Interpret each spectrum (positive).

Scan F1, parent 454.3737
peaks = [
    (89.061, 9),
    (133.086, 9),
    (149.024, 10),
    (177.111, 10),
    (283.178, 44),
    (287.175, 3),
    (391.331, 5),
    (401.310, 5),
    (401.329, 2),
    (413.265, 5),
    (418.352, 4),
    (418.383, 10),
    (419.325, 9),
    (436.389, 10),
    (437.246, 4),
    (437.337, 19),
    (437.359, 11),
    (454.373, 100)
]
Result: Ion formula C23H52NO7+; adduct and structure open. This scan alone may not settle the call. Eluted at 81 s.

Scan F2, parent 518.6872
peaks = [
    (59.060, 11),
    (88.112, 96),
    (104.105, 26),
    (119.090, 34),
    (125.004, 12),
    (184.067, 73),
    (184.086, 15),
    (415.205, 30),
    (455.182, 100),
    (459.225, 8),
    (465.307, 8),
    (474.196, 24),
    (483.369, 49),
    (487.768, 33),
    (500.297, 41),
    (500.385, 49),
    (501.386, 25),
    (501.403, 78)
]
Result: Fragments with one fitting formula: 88.112 C5H14N+, 59.060 C2H7N2+. Eluted at 81 s.

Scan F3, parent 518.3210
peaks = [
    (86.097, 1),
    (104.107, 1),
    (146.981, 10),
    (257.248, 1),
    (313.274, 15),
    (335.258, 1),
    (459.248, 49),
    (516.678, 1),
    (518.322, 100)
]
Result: A weak lead: LPC 16:0, C24H50NO7P, [M+Na]+. Eluted at 92 s.
Annotated peaks: m/z 146.981 C2H5NaO4P+ | m/z 313.274 C19H37O3+ | m/z 459.248 C21H41NaO7P+ | m/z 518.322 C24H50NNaO7P+ (precursor)

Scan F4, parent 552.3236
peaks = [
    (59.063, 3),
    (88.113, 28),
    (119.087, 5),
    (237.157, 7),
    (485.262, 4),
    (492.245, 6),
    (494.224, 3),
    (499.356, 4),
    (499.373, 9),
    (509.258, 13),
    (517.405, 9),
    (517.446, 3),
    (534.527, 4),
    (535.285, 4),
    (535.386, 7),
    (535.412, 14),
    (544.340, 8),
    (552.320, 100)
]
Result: Fragments with one fitting formula: 88.113 C5H14N+. Eluted at 112 s.

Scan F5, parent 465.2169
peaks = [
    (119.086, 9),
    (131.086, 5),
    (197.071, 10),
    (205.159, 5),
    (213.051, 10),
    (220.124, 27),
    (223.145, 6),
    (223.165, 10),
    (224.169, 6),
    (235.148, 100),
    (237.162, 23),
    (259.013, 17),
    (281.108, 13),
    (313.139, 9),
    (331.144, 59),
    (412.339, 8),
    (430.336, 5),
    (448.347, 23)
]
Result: Fragments with one fitting formula: 131.086 C10H11+, 119.086 C9H11+. Eluted at 114 s.

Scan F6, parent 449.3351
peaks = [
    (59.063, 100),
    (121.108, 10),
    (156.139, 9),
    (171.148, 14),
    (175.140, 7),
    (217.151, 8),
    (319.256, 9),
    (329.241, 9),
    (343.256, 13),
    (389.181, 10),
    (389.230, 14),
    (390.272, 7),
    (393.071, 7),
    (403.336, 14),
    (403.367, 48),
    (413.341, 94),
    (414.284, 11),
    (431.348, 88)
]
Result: Fragments with one fitting formula: 156.139 C9H18NO+. Eluted at 121 s.

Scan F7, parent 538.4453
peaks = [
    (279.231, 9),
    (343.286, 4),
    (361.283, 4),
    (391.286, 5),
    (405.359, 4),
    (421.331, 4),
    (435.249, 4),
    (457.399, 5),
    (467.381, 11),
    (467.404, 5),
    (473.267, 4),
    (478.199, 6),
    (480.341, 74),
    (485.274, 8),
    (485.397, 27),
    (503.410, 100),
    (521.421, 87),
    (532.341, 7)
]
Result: Ion C32H60NO5+, likely [M+NH4]+ of C32H56O5; structure open. This scan alone may not settle the call. Eluted at 122 s.
Annotated peaks: m/z 279.231 C18H31O2+ | m/z 421.331 C26H45O4+ | m/z 485.397 C32H53O3+ | m/z 503.410 C32H55O4+ | m/z 521.421 C32H57O5+

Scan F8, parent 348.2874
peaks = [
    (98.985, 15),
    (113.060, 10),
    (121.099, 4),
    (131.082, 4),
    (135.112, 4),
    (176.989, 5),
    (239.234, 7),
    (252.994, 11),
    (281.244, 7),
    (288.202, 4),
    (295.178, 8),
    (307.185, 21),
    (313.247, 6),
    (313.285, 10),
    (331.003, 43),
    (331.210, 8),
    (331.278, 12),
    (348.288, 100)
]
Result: Tentative composition C22H38NO2+. This scan alone may not settle the call. Eluted at 124 s.

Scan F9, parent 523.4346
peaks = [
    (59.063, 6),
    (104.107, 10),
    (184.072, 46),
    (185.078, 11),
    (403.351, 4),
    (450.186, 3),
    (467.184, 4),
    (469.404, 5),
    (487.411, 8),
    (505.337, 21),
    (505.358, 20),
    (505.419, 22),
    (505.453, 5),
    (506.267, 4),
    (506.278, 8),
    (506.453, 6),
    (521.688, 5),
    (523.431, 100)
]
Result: Neutral losses: 3 H2O to 469.404. Fragments with one fitting formula: 104.107 C5H14NO+. Eluted at 127 s.

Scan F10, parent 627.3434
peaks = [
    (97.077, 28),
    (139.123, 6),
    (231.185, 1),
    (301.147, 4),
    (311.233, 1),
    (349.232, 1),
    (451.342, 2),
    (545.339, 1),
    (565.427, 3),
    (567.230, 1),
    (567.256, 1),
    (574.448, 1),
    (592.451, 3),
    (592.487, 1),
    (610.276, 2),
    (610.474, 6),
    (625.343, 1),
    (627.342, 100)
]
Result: Fragments with one fitting formula: 139.123 C8H15N2+, 97.077 C5H9N2+. Eluted at 130 s.

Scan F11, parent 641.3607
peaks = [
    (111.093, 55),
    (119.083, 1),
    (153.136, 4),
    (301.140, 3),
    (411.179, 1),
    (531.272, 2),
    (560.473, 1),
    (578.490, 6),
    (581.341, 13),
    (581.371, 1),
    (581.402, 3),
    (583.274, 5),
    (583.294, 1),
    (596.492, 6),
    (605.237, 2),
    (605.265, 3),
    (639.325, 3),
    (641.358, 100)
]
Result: Neutral losses: C2H4O2 to 581.341. Fragments with one fitting formula: 111.093 C6H11N2+. Eluted at 130 s.

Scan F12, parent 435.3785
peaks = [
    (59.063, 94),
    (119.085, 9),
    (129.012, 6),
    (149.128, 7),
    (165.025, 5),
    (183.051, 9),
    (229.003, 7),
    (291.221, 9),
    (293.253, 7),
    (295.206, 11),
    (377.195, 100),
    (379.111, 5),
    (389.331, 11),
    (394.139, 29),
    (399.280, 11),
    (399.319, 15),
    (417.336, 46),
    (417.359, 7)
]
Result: Fragments with one fitting formula: 149.128 C6H17N2O2+, 119.085 C9H11+. Eluted at 137 s.

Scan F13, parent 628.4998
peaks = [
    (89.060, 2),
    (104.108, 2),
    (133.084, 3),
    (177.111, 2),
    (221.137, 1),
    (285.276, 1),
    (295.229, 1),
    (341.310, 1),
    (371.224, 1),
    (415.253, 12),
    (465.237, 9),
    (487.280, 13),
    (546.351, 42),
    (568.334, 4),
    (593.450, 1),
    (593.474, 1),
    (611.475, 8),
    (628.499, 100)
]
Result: Tentative composition C32H70NO10+. Eluted at 146 s.

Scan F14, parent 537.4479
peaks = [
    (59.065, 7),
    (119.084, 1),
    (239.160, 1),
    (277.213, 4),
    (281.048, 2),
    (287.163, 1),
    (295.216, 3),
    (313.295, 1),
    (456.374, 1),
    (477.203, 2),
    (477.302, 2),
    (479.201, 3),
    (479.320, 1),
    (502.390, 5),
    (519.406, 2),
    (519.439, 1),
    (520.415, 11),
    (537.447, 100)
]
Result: Ion formula C28H61N2O7+; adduct and structure open. This ion alone may not settle the call. Eluted at 150 s.

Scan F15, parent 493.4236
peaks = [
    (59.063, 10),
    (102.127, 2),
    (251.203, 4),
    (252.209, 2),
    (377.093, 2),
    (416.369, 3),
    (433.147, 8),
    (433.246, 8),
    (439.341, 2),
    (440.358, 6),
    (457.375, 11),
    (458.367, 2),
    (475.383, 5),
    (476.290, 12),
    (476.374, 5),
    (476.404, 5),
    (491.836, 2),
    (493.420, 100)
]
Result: Tentative composition C26H57N2O6+. This ion alone may not settle the call. Eluted at 155 s.

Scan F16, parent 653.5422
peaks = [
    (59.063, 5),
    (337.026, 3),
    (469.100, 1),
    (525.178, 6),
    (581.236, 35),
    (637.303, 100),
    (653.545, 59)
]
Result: Tentative composition C38H73N2O6+. This ion alone may not settle the call. Much of the strong signal is not assigned to this ion. Eluted at 155 s.

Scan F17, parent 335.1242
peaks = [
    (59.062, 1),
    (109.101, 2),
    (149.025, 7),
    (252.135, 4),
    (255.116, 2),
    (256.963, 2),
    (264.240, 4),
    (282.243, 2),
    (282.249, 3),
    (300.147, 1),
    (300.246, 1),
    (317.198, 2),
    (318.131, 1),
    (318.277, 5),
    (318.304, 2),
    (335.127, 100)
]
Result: Ion formula C19H20NaO4+; adduct and structure open. This ion alone may not settle the call. Eluted at 190 s.

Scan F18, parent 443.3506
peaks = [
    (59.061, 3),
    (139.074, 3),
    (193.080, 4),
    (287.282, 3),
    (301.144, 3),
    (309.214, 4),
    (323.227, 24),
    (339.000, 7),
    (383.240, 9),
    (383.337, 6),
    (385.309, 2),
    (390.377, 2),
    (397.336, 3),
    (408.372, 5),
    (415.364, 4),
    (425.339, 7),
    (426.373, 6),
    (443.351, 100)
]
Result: Tentative composition C29H47O3+. Eluted at 215 s.

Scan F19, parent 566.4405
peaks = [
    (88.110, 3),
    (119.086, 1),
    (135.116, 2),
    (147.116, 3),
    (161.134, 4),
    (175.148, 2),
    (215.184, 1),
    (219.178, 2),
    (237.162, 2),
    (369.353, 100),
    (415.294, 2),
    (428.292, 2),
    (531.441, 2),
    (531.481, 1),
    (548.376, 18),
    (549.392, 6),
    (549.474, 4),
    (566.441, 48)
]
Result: Candidate ion formulas, none certain: C33H60NO6+ (score 0.35, explains 43%). Eluted at 254 s.

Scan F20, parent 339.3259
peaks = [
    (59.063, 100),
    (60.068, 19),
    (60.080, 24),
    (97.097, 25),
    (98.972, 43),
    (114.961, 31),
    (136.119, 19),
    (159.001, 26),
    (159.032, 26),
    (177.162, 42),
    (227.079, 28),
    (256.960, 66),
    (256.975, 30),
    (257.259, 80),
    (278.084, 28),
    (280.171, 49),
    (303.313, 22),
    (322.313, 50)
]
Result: Tentative composition C22H43O2+. Eluted at 261 s.

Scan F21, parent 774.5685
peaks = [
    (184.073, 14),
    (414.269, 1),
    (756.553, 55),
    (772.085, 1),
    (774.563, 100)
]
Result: Likely the lipid PC 34:2;O (C42H80NO9P, [M+H]+). Eluted at 270 s.
Annotated peaks: m/z 184.073 C5H15NO4P+ | m/z 756.553 C42H79NO8P+ | m/z 774.563 C42H81NO9P+ (precursor)

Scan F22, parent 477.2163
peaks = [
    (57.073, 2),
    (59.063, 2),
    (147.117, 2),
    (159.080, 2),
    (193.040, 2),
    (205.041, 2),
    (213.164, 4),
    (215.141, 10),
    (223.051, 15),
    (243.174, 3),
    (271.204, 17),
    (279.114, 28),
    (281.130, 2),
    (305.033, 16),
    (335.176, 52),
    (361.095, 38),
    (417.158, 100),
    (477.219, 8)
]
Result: Candidate ion formulas, none certain: C31H29N2O3+ (score 0.27, explains 87%). Eluted at 279 s.

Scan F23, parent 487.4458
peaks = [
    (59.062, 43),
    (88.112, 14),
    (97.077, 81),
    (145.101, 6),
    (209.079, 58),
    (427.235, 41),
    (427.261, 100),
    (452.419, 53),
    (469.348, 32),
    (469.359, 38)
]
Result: Fragments with one fitting formula: 145.101 C11H13+, 97.077 C5H9N2+, 88.112 C5H14N+. Eluted at 279 s.

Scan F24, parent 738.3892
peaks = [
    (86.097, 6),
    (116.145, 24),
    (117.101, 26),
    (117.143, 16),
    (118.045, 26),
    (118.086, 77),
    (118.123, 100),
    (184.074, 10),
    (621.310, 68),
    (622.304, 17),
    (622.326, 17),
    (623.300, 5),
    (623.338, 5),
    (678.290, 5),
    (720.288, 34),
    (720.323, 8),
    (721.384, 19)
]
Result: Fragments with one fitting formula: 118.123 C6H16NO+, 118.086 C5H12NO2+, 117.101 C5H13N2O+, 86.097 C5H12N+. Eluted at 284 s.

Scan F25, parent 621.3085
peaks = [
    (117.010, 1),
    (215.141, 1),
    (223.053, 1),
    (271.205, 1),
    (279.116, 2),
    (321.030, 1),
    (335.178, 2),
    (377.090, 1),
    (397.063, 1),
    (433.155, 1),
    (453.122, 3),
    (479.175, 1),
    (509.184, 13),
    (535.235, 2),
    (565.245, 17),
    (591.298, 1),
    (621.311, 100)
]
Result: Ion C33H51O7P2+, likely [M+H]+ of C33H50O7P2; structure open. Eluted at 298 s.
Annotated peaks: m/z 271.205 C19H27O+ | m/z 377.090 C15H23O7P2+ | m/z 397.063 C17H19O7P2+ | m/z 433.155 C19H31O7P2+ | m/z 453.122 C21H27O7P2+ | m/z 479.175 C24H33O6P2+ | m/z 509.184 C25H35O7P2+ | m/z 535.235 C28H41O6P2+ | m/z 565.245 C29H43O7P2+ | m/z 591.298 C32H49O6P2+ | m/z 621.311 C33H51O7P2+ (precursor)
Chance of each structure for C33H50O7P2 [M+H]+: CC(C)(C)c1ccc(OP2OCC3(CO2)COP(=O)(Oc2ccc(C(C)(C)C)cc2C(C)(C)C)OC3)c(C(C)(C)C)c1, p=0.30 | CC(C)(C)c1ccc(OP2(=O)OCC3(CO2)COP(=O)(c2ccc(C(C)(C)C)cc2C(C)(C)C)OC3)c(C(C)(C)C)c1 (in silico), p=0.04 | none of these, p=0.66

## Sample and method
Species: Homo sapiens
Study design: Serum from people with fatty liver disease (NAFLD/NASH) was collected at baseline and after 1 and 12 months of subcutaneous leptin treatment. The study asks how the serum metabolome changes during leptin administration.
This injection: time: 1 month; treatment: subcutaneous leptin; method: positive mode QTOF; material: serum; clinical group: fatty liver disease (NAFLD)
Data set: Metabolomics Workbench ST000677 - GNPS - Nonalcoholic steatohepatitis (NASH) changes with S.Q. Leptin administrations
